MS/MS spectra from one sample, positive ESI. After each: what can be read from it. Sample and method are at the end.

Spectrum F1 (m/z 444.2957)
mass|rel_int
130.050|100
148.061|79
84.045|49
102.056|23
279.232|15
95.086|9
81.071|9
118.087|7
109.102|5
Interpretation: Tentatively 2-(17-carboxyheptadecanoylamino)pentanedioic acid, O=C(O)CCCCCCCCCCCCCCCCC(=O)NC(CCC(=O)O)C(=O)O or a related isomer (C23H41NO7, [M+H]+). tR 7.0 min.
Chance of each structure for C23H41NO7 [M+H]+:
- 2-(17-carboxyheptadecanoylamino)pentanedioic acid, O=C(O)CCCCCCCCCCCCCCCCC(=O)NC(CCC(=O)O)C(=O)O (17%)
- O=C(O)CCC(NC(=O)CCCCCCCC1OC1CCCCCCCCO)C(=O)O (in silico) (5%)
- CCCCCCC(O)CC1OC1CCCCCCCC(=O)NC(CCC(=O)O)C(=O)O (in silico) (4%)
- something else (74%)

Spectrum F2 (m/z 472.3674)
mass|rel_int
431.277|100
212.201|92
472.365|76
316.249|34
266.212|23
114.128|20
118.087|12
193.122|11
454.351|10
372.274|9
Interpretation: Small ions: 118.087 C5H12NO2+, 114.128 C7H16N+. tR 7.0 min.

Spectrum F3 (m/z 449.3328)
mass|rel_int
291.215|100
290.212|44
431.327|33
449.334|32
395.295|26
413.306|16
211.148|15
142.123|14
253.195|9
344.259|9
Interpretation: Small ions: 142.123 C8H16NO+. tR 7.0 min.

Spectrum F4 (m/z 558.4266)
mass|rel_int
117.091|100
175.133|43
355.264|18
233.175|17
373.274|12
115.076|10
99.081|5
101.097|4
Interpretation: Small ions: 117.091 C6H13O2+, 115.076 C6H11O2+, 99.081 C6H11O+. tR 7.0 min.

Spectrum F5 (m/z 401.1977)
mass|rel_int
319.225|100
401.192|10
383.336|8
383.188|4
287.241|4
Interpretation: C18H34NaO6S+; most likely C18H34O6S as [M+Na]+. No structure assigned. This ion alone may not settle the call. tR 7.0 min.

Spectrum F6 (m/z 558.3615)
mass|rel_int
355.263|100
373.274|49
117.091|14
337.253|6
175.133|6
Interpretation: Best ion formula, uncertain: C29H52NO9+. Some main peaks are unassigned, so the spectrum may be mixed. tR 6.9 min.

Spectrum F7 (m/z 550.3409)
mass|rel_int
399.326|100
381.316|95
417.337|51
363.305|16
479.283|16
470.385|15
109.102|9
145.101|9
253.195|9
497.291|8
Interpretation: Main product ions: 479.283 C27H43O5S+, 470.385 C27H52NO5+. C27H52NO8S+; most likely C27H48O8S as [M+NH4]+. No structure assigned. tR 7.0 min.

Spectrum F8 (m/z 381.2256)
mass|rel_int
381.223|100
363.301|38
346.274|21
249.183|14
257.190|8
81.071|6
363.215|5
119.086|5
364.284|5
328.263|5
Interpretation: Best ion formula, uncertain: C19H34NaO6+. tR 7.0 min.

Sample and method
Sample origin: Mus musculus
MS platform: Q Exactive
Preparation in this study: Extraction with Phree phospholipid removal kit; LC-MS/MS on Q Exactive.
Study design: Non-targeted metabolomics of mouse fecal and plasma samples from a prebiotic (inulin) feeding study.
Run details: extract: Phree phospholipid removal kit; material: feces; treatment: inulin prebiotic
Study: Plasma and Fecal Samples
